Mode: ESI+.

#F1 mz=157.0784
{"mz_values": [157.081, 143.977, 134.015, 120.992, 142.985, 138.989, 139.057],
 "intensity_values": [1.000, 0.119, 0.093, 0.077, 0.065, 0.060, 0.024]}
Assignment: Best ion formula, uncertain: C7H13N2S+. This scan alone may not settle the call. RT 123 s.

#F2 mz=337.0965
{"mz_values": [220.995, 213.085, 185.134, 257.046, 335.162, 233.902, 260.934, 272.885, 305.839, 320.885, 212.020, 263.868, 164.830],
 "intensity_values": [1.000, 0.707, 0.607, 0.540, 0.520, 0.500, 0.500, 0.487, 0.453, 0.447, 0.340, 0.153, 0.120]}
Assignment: Candidate ion formulas, none certain: C14H17N4O4S+ (score 0.14, explains 44%). RT 109 s.

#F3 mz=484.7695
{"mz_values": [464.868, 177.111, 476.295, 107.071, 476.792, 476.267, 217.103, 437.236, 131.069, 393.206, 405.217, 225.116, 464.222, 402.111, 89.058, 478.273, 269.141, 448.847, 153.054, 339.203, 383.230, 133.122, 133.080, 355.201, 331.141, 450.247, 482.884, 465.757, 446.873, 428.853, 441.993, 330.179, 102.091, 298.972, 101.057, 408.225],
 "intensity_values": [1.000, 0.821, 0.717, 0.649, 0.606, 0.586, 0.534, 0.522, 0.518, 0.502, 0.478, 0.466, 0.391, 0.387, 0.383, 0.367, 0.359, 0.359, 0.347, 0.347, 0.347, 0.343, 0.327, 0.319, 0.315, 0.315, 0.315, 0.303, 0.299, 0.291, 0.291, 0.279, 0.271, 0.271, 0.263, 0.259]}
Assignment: Low-mass fragments fit 133.122 C7H17O2+, 89.058 C4H9O2+. RT 194 s.

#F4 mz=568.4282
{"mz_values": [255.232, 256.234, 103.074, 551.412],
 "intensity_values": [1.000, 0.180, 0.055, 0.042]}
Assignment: Candidate ion formulas, none certain: C29H63NO7P+ (score 0.10, explains 71%). RT 445 s.

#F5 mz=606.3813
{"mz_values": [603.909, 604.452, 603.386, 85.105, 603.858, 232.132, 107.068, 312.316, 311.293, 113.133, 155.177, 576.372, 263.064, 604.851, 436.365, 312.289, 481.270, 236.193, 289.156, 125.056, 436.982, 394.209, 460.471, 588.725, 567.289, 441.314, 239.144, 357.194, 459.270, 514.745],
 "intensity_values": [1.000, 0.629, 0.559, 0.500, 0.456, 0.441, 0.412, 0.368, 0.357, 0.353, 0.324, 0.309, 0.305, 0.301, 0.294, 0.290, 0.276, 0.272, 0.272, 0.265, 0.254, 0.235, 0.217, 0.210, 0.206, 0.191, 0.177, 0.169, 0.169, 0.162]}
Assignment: Neutral losses: CH2O to 576.372. Low-mass fragments fit 113.133 C8H17+. RT 455 s.

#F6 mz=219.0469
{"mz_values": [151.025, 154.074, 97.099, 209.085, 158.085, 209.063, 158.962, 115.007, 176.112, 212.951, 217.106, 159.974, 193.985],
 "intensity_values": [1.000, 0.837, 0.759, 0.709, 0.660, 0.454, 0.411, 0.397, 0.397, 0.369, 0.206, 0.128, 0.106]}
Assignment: Neutral losses: C3H9N to 159.974. RT 53 s.

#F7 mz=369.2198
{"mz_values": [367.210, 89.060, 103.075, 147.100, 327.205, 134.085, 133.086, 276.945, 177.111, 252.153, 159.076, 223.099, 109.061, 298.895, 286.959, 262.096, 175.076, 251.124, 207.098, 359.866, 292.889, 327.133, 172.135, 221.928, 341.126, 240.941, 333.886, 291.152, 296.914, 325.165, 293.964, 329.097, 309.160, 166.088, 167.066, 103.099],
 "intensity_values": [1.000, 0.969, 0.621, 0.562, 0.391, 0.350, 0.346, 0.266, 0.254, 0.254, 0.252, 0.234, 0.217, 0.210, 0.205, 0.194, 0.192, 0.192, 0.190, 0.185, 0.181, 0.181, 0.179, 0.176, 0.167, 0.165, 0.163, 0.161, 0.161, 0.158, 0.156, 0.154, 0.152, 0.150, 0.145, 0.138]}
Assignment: Low-mass fragments fit 103.099 C3H11N4+, 89.060 C4H9O2+. RT 203 s.

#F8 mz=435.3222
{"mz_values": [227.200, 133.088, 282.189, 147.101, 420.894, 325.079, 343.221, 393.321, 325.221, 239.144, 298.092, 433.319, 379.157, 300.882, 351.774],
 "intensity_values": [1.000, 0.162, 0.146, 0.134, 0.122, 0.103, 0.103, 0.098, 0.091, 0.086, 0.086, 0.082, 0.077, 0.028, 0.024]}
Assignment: Candidate ion formulas, none certain: C25H43N2O4+ (score 0.17, explains 51%). RT 414 s.

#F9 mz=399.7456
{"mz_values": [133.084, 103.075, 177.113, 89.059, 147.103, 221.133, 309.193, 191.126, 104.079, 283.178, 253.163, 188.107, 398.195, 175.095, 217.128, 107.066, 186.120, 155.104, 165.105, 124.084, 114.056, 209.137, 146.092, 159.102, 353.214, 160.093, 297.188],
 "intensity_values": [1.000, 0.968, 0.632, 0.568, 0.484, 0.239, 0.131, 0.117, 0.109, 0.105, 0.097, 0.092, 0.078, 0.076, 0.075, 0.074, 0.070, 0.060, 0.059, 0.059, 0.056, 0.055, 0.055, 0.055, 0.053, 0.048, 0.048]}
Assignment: Low-mass fragments fit 114.056 C5H8NO2+, 89.059 C4H9O2+. RT 205 s.

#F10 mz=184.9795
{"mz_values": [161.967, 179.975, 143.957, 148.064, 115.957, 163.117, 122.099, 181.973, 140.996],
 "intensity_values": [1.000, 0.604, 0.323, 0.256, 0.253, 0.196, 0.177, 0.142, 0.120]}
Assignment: Reads as inorganic or metal-containing ion. This scan alone may not settle the call. Confidence 0.71. RT 536 s.

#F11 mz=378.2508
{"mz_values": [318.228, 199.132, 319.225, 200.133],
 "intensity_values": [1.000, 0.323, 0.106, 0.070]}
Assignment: Neutral losses: C2H4O2 to 318.228. RT 132 s.

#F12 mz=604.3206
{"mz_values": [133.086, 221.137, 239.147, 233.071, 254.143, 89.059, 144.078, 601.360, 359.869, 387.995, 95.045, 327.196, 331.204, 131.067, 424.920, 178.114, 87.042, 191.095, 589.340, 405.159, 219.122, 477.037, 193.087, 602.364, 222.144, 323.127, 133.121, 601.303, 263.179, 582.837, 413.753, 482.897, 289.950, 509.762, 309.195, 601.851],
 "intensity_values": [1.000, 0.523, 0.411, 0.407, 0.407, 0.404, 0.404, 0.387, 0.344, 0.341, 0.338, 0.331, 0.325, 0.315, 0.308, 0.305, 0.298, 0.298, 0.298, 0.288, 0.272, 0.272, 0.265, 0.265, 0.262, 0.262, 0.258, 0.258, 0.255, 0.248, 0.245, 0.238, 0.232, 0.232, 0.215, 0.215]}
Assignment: Low-mass fragments fit 133.121 C7H17O2+, 89.059 C4H9O2+, 87.042 C4H7O2+. RT 216 s.

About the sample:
Source: Homo sapiens
MS platform: maXis
Study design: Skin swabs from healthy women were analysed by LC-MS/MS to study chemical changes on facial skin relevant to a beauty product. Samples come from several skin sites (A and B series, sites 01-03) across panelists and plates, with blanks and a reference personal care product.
Extract: ethanol-water 1:1
Clinical group: healthy
Material: facial skin swab
Method: C18 reverse phase, ESI positive, maXis
Title: Shiseido skin samples
MassIVE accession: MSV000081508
